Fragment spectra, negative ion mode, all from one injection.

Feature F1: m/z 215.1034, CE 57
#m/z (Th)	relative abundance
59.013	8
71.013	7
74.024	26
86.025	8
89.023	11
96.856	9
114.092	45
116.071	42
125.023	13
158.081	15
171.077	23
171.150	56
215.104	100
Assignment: Likely formula C9H16N2O4 ([M-H]-, ion C9H15N2O4-). Class: Carboxylic acids and derivatives. (p = 0.86) The spectrum may be mixed. Observed at 144 s.
Annotated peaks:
  m/z 59.013 C2H3O2-
  m/z 71.013 C3H3O2-
  m/z 74.024 C2H4NO2-
  m/z 86.025 C3H4NO2-
  m/z 89.023 C3H5O3-
  m/z 114.092 C6H12NO-
  m/z 116.071 C5H10NO2-
  m/z 125.023 C6H5O3-
  m/z 158.081 C7H12NO3-
  m/z 171.077 C7H11N2O3-
  m/z 215.104 C9H15N2O4- (precursor)

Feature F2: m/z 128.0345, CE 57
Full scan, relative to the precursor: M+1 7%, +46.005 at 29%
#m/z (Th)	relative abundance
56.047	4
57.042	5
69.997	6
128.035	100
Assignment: Ion formula C5H6NO3-; adduct and structure open. Possibly formed in the source. Observed at 144 s.

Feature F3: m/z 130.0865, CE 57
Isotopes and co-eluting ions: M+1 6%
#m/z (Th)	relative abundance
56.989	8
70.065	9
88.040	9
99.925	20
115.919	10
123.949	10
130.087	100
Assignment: Ion formula C6H12NO2-; adduct and structure open. This scan alone may not settle the call. Observed at 148 s.

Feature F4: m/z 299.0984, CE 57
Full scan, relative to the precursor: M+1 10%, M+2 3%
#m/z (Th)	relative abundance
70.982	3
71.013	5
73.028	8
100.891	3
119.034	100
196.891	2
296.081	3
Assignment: Best ion formula, uncertain: C10H19O10-. Another ion of the same compound would help confirm this. (p = 0.84). Observed at 148 s.
Annotated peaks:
  m/z 71.013 C3H3O2-
  m/z 73.028 C3H5O2-
  m/z 119.034 C4H7O4-

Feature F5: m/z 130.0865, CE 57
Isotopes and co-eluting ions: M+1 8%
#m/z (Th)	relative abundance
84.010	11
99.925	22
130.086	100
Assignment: Best ion formula, uncertain: C6H12NO2-. This scan alone may not settle the call. Observed at 153 s.

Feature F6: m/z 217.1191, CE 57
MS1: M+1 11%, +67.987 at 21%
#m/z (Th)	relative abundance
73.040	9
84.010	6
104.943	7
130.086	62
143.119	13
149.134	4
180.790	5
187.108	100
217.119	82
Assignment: Likely Serylleucine, CC(C)CC(NC(=O)C(N)CO)C(=O)O or a close isomer (C9H18N2O4, [M-H]-). Class: Carboxylic acids and derivatives. (p = 0.72). Observed at 153 s.
Ranked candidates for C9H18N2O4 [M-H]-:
  Serylleucine, CC(C)CC(NC(=O)C(N)CO)C(=O)O, p=39%
  Ser-Ile, CCC(C)C(NC(=O)C(N)CO)C(=O)O, p=12%
  not listed, p=49%
Annotated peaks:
  m/z 73.040 C2H5N2O-
  m/z 84.010 C3H2NO2-
  m/z 130.086 C6H12NO2-
  m/z 143.119 C7H15N2O-
  m/z 187.108 C8H15N2O3-
  m/z 217.119 C9H17N2O4- (precursor)

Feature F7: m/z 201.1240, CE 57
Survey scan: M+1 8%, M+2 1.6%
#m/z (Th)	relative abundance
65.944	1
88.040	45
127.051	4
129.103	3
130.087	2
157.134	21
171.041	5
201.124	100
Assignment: Likely formula C9H18N2O3 ([M-H]-, ion C9H17N2O3-). Class: Carboxylic acids and derivatives. (p = 0.88). Observed at 154 s.
Annotated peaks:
  m/z 88.040 C3H6NO2-
  m/z 127.051 C5H7N2O2-
  m/z 129.103 C6H13N2O-
  m/z 157.134 C8H17N2O-
  m/z 201.124 C9H17N2O3- (precursor)

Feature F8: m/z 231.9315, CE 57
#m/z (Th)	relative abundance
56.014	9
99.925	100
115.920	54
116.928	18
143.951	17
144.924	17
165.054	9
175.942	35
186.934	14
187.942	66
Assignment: Reads as inorganic or metal-containing ion. (p = 0.80). Observed at 156 s.

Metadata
Instrument: Thermo Q Exactive HF hybrid Orbitrap
Preparation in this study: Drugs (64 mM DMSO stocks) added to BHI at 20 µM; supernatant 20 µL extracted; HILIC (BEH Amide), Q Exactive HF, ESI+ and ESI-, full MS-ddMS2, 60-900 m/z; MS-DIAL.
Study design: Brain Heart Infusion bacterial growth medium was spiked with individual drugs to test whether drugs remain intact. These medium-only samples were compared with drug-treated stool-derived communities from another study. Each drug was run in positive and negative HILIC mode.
This injection: run type: medium control; dose: 20 µM; material: bacterial growth medium; medium: Brain Heart Infusion
Dataset: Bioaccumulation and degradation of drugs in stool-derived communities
